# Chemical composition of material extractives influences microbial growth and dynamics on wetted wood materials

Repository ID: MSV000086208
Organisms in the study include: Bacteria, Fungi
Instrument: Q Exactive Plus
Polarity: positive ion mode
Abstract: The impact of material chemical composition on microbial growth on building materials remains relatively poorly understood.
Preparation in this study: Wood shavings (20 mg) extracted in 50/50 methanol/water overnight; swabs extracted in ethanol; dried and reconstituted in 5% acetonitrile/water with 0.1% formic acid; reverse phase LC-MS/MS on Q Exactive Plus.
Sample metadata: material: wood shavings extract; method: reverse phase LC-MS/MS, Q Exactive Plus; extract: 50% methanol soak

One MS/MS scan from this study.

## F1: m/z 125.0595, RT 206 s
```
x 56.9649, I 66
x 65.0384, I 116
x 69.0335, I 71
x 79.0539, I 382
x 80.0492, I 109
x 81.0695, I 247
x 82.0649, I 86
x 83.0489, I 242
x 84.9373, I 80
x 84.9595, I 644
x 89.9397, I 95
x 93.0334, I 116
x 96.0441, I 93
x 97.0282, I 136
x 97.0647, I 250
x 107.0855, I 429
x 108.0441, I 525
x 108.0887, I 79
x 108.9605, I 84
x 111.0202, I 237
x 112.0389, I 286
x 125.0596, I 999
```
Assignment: Likely formula C7H8O2 ([M+H]+, ion C7H9O2+).
